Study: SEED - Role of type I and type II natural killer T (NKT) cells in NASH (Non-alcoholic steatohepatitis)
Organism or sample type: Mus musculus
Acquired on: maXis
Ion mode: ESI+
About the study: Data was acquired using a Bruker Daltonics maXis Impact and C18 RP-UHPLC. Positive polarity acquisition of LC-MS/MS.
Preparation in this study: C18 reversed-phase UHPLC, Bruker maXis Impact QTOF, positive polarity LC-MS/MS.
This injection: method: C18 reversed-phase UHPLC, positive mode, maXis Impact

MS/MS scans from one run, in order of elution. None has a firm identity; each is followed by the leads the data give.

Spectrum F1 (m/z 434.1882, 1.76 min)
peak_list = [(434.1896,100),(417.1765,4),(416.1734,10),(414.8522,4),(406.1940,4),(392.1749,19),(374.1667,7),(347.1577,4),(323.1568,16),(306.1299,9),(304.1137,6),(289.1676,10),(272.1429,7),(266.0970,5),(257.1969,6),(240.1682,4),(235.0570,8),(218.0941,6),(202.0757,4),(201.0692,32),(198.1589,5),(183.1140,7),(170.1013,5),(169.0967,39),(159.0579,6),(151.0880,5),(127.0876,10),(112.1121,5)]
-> Likely formula C17H31N5O4S2 ([M+H]+, ion C17H32N5O4S2+).
Peaks:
  434.1896: C17H32N5O4S2+ precursor
  406.1940: C16H32N5O3S2+
  374.1667: C15H28N5O2S2+
  347.1577: C14H27N4O2S2+
  323.1568: C12H27N4O2S2+
  306.1299: C12H24N3O2S2+
  304.1137: C12H22N3O2S2+
  289.1676: C12H25N4O2S+
  272.1429: C12H22N3O2S+
  266.0970: C14H18O3S+•
  257.1969: C12H25N4O2+
  218.0941: C13H14O3+•
  202.0757: C6H12N5OS+
  198.1589: C10H20N3O+
  169.0967: C8H13N2O2+
  159.0579: C6H11N2OS+
  112.1121: C7H14N+

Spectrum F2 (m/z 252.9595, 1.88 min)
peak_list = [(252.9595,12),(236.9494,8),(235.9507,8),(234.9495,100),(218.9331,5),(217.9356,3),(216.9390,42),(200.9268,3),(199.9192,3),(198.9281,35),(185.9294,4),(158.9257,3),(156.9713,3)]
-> Likely inorganic or metal-containing ion.

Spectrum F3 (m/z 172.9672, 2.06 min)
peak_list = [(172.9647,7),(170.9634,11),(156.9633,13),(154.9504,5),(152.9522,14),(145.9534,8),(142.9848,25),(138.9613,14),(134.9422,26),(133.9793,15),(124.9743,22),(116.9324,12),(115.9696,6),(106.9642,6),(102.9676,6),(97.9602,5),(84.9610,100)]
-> Likely inorganic or metal-containing ion.

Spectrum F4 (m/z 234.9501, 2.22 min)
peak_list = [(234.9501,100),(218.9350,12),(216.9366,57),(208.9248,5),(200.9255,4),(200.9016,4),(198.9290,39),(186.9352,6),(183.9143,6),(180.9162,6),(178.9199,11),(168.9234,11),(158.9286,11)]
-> Likely inorganic or metal-containing ion.

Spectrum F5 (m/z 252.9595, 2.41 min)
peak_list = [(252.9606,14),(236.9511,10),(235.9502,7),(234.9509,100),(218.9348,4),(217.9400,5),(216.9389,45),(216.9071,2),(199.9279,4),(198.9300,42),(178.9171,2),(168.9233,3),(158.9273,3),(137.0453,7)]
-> Likely inorganic or metal-containing ion.

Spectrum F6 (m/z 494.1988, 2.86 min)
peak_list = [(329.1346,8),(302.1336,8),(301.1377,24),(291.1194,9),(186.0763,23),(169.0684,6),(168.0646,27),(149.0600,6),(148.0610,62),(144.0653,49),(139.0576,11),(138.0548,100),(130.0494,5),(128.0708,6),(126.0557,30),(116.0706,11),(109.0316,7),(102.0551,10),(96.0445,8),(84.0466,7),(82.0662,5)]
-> Tentatively CC(=O)NC1C(O)OC(CO)C(O)C1OC(C)C(=O)NC(C)C(=O)NC(CCC(=O)O)C(=O)O or a related isomer (C19H31N3O12, [M+H]+).
Structure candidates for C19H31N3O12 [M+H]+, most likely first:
  CC(=O)NC1C(O)OC(CO)C(O)C1OC(C)C(=O)NC(C)C(=O)NC(CCC(=O)O)C(=O)O: 0.58
  something else: 0.42
Peaks:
  329.1346: C14H21N2O7+
  302.1336: C12H20N3O6+
  301.1377: C13H21N2O6+
  291.1194: C11H19N2O7+
  186.0763: C8H12NO4+
  168.0646: C8H10NO3+
  149.0600: C9H9O2+
  148.0610: C5H10NO4+
  144.0653: C6H10NO3+
  138.0548: C7H8NO2+
  130.0494: C5H8NO3+
  128.0708: C6H10NO2+
  126.0557: C6H8NO2+
  116.0706: C5H10NO2+
  102.0551: C4H8NO2+
  96.0445: C5H6NO+

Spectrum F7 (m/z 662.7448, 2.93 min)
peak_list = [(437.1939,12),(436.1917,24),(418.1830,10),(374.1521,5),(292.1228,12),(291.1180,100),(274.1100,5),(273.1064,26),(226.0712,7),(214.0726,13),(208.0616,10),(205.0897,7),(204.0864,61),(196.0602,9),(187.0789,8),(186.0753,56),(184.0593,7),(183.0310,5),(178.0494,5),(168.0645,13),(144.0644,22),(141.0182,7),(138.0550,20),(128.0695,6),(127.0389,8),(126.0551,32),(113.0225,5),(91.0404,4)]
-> Low-mass fragments fit 138.0550 C7H8NO2+, 127.0389 C6H7O3+, 126.0551 C6H8NO2+, 113.0225 C5H5O3+.

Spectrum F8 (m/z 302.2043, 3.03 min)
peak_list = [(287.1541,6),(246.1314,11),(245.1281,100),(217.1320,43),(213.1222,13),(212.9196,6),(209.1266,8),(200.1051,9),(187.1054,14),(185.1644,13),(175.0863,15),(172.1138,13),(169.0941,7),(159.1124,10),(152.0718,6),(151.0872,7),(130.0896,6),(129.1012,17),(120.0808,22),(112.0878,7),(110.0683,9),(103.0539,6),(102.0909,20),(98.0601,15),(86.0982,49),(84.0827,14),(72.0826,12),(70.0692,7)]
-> Low-mass fragments fit 98.0601 C5H8NO+.

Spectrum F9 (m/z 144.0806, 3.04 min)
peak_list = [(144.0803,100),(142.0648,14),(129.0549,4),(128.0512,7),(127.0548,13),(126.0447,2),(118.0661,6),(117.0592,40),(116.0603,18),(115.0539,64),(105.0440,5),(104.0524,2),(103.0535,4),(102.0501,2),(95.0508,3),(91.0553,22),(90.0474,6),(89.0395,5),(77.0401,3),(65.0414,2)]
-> The ion is C10H10N+. This scan alone may not settle the call.

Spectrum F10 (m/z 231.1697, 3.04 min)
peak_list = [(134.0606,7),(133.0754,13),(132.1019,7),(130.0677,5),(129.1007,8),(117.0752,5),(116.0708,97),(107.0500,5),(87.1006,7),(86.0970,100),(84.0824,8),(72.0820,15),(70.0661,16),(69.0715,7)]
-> Likely formula C11H22N2O3 ([M+H]+, ion C11H23N2O3+). Class: Carboxylic acids and derivatives. This scan alone may not settle the call.
Peaks:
  133.0754: C8H9N2+
  132.1019: C6H14NO2+
  116.0708: C5H10NO2+
  107.0500: C7H7O+
  86.0970: C5H12N+

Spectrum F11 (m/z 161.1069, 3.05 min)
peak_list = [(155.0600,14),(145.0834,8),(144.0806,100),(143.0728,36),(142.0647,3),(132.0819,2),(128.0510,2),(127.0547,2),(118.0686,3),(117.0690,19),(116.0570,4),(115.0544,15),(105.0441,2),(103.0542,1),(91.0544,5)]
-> Tentatively Tryptamine, NCCc1c[nH]c2ccccc12 (C10H12N2, [M+H]+). Class: Indoles and derivatives.
Structure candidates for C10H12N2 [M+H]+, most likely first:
  Tryptamine, NCCc1c[nH]c2ccccc12: 0.67
  something else: 0.33
Peaks:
  144.0806: C10H10N+
  143.0728: C10H9N+•
  117.0690: C9H9+
  115.0544: C9H7+
  91.0544: C7H7+

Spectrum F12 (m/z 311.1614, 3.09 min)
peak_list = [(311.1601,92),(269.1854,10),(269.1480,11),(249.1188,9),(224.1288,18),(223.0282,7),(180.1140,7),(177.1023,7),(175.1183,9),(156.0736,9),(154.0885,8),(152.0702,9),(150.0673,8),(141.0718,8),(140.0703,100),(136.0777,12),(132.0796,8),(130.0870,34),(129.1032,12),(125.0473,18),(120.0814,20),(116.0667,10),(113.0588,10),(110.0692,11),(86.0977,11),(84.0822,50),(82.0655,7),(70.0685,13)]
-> Best ion formula, uncertain: C15H23N2O5+. This scan alone may not settle the call.
Peaks:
  311.1601: C15H23N2O5+ precursor
  269.1480: C13H21N2O4+
  224.1288: C12H18NO3+
  177.1023: C10H13N2O+
  152.0702: C8H10NO2+
  140.0703: C7H10NO2+
  130.0870: C6H12NO2+
  125.0473: C6H7NO2+•
  120.0814: C8H10N+
  113.0588: C6H9O2+
  82.0655: C5H8N+

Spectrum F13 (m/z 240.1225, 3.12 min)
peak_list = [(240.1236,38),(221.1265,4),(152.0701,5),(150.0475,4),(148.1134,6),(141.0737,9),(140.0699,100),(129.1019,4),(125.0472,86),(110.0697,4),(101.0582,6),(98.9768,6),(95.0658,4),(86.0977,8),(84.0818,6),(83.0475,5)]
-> Candidate ion formulas, none certain: C12H18NO4+ (44% of fragment height). Under C12H18NO4+: peaks explained: 152.0701 C8H10NO2+, 140.0699 C7H10NO2+.

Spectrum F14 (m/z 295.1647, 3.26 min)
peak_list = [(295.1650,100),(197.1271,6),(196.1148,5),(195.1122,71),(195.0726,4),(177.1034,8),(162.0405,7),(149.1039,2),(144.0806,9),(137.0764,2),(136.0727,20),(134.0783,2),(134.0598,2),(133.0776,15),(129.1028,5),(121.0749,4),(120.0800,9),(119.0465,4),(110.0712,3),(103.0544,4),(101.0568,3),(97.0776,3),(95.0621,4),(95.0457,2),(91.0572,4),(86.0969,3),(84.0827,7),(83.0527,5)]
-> Likely formula C15H22N2O4 ([M+H]+, ion C15H23N2O4+). Class: Carboxylic acids and derivatives. This scan alone may not settle the call.
Structure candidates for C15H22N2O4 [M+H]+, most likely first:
  H-Leu-Tyr-OH, CC(C)CC(N)C(=O)NC(Cc1ccc(O)cc1)C(=O)O: 0.04
  CC(O)C(C)C(N)C(=O)NC(Cc1ccccc1)C(=O)O: 0.03
  H-Tyr-Ile-OH, CCC(C)C(NC(=O)C(N)Cc1ccc(O)cc1)C(=O)O: 0.03
  something else: 0.90
Peaks:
  295.1650: C15H23N2O4+ precursor
  195.1122: C10H15N2O2+
  144.0806: C10H10N+
  129.1028: C6H13N2O+
  120.0800: C8H10N+
  103.0544: C8H7+

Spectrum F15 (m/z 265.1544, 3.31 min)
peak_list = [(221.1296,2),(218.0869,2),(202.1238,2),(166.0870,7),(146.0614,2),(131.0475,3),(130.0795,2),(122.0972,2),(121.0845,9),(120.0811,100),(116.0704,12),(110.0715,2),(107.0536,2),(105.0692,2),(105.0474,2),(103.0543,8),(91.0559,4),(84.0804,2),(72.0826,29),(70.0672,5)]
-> Likely formula C14H20N2O3 ([M+H]+, ion C14H21N2O3+). This scan alone may not settle the call.
Structure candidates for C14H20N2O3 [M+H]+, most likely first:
  Phenylalanylvaline, CC(C)C(NC(=O)C(N)Cc1ccccc1)C(=O)O: 0.11
  something else: 0.89
Peaks:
  166.0870: C9H12NO2+
  120.0811: C8H10N+
  116.0704: C5H10NO2+
  103.0543: C8H7+

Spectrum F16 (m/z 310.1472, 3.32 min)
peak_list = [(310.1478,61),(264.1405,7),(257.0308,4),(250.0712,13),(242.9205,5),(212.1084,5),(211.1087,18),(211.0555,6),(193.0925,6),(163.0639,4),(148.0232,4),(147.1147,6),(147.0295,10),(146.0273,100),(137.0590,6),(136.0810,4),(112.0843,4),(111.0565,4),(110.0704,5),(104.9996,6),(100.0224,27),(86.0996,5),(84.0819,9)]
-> Candidate ion formulas, none certain: C16H24NO3S+ (33% of fragment height).

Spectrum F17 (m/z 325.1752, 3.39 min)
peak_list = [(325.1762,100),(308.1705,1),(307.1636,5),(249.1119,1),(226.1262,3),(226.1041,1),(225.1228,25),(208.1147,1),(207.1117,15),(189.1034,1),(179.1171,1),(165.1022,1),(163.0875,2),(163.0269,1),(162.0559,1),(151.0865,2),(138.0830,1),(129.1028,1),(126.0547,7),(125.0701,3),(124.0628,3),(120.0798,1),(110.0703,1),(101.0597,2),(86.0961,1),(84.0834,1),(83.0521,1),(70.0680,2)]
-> Best ion formula, uncertain: C16H25N2O5+. The call may need more than this one scan.
Peaks:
  325.1762: C16H25N2O5+ precursor
  307.1636: C16H23N2O4+
  225.1228: C11H17N2O3+
  207.1117: C11H15N2O2+
  179.1171: C10H15N2O+
  151.0865: C8H11N2O+
  126.0547: C6H8NO2+
  125.0701: C6H9N2O+
  124.0628: C6H8N2O+•
  101.0597: C5H9O2+

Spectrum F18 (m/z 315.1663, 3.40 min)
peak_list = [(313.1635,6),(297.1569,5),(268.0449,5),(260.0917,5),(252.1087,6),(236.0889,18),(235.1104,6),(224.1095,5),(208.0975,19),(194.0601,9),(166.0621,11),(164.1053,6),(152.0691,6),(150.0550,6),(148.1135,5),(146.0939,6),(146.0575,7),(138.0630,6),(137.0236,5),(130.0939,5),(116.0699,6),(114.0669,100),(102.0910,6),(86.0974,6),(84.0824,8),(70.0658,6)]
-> Candidate ion formulas, none certain: C13H23N4O5+ (71% of fragment height). If right, neutral C13H22N4O5, [M+H]+. Under C13H23N4O5+: main product ions: 297.1569 C13H21N4O4+, 208.0975 C11H14NO3+, 150.0550 C8H8NO2+, 137.0236 C7H5O3+, 114.0669 C4H8N3O+, 102.0910 C5H12NO+, 70.0658 C4H8N+.

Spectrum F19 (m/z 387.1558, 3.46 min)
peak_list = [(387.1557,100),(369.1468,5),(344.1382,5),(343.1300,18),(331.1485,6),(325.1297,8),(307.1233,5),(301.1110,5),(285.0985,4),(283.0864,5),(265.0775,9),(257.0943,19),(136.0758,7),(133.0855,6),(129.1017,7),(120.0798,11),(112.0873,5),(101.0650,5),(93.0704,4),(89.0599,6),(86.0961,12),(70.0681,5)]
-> Low-mass fragments fit 136.0758 C8H10NO+, 120.0798 C8H10N+, 93.0704 C7H9+, 89.0599 C4H9O2+, 86.0961 C5H12N+.
